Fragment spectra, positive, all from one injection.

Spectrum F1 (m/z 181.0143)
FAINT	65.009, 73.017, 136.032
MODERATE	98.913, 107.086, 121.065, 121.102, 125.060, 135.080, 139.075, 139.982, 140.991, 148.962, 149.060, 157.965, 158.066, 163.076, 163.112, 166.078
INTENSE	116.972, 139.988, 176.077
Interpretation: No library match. Formula: undetermined. tR 0.7 min.

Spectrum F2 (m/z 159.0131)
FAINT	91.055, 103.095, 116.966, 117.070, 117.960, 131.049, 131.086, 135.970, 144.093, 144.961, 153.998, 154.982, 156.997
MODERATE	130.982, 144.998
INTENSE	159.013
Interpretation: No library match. Formula: undetermined. Precursor loses C2H4 to 130.982, C3H6 to 116.966. tR 0.9 min.

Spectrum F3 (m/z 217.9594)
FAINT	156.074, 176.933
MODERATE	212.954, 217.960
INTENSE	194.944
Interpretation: Reads as inorganic or metal-containing ion. Confidence 0.80. tR 0.8 min.

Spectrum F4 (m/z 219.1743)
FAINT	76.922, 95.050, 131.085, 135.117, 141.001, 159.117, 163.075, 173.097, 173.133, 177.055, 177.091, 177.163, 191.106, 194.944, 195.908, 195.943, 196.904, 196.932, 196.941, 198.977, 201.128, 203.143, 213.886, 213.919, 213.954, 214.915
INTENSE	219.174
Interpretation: Fragment formulas: 203.143 C14H19O+, 173.133 C13H17+, 159.117 C12H15+, 95.050 C6H7O+. Best ion formula, uncertain: C15H23O+. tR 3.1 min.

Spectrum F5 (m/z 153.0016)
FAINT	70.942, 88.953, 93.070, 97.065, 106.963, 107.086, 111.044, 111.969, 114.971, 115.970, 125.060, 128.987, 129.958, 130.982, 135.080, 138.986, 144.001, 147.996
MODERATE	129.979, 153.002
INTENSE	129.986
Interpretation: Reads as inorganic or metal-containing ion. Confidence 0.65. tR 0.9 min.

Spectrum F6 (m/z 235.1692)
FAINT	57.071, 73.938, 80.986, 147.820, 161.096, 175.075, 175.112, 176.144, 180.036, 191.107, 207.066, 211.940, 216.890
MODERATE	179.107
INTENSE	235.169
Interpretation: Main product ions: 179.107 C11H15O2+, 175.112 C12H15O+. Ion C15H23O2+, likely [M+H]+ of C15H22O2; structure open. Confidence 0.89. tR 1.2 min.
Ranked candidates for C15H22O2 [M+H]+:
3,5-Ditert-butyl-4-hydroxybenzaldehyde, CC(C)(C)c1cc(C=O)cc(C(C)(C)C)c1O, p=0.04
butan-2-yl 4-tert-butylbenzoate, CCC(C)OC(=O)c1ccc(C(C)(C)C)cc1, p=0.04
butyl 4-butylbenzoate, CCCCOC(=O)c1ccc(CCCC)cc1, p=0.03
none of these, p=0.89

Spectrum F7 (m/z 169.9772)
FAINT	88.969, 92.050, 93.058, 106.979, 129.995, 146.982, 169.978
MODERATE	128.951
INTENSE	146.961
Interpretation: Reads as inorganic or metal-containing ion. Confidence 0.80. tR 1.9 min.

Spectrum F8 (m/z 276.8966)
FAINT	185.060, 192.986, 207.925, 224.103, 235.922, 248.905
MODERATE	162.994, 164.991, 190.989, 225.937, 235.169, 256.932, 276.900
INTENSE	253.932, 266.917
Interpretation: Reads as inorganic or metal-containing ion. Confidence 0.65. tR 0.7 min.

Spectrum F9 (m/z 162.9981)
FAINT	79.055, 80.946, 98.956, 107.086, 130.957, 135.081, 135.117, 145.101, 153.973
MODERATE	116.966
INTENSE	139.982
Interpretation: Reads as inorganic or metal-containing ion. Confidence 0.80. tR 2.8 min.

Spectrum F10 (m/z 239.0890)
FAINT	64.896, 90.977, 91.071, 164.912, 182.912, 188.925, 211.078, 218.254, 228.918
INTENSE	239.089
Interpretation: Best ion formula, uncertain: C10H16NaO5+. Another ion of the same compound would help confirm this. tR 0.7 min.

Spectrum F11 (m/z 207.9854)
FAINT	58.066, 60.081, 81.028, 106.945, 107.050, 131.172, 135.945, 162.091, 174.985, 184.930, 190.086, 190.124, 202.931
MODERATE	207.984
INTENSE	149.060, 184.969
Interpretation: Reads as inorganic or metal-containing ion. A better scan would help confirm this. Confidence 0.78. tR 0.8 min.

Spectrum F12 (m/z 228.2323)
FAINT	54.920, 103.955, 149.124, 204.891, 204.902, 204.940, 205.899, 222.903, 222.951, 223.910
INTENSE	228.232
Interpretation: Reads as inorganic or metal-containing ion. Confidence 0.80. tR 3.4 min.

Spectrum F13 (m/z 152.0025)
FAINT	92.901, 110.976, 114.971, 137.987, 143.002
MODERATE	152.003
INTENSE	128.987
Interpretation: Reads as inorganic or metal-containing ion. Confidence 0.65. tR 1.0 min.

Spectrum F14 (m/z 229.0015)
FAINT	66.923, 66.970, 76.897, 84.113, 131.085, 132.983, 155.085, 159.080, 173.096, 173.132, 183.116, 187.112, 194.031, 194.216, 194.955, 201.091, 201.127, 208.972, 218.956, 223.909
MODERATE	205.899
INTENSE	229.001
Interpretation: Reads as inorganic or metal-containing ion. A better scan would help confirm this. Confidence 0.78. tR 1.0 min.

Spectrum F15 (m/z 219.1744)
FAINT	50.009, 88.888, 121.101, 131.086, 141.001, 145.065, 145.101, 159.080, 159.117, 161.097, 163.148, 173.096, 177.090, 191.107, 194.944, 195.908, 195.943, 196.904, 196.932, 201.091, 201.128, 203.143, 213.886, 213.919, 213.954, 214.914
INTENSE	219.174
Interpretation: Assigned ions: 203.143 C14H19O+, 145.101 C11H13+. Best ion formula, uncertain: C15H23O+. tR 1.9 min.

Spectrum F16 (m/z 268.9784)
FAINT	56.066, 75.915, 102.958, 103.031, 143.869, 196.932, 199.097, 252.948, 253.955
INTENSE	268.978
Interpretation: Reads as inorganic or metal-containing ion. Confidence 0.65. tR 3.8 min.

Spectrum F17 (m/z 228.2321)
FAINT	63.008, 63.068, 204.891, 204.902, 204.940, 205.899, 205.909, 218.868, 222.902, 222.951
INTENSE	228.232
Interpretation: Reads as inorganic or metal-containing ion. Confidence 0.80. tR 1.6 min.

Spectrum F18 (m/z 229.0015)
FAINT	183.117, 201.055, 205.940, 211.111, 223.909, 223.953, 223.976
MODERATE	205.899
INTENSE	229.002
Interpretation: Reads as inorganic or metal-containing ion. Confidence 0.65. tR 2.8 min.

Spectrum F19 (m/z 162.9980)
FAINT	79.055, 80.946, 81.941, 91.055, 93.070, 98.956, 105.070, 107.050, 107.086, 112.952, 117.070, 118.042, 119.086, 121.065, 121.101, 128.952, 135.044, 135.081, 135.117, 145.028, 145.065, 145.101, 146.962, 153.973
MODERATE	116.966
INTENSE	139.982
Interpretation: Reads as inorganic or metal-containing ion. A better scan would help confirm this. Confidence 0.78. tR 1.0 min.

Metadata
Instrument: Orbitrap QExactive HF
Run details: run type: blank
Project: DOM Interlab-LCMS 2021 - lab15
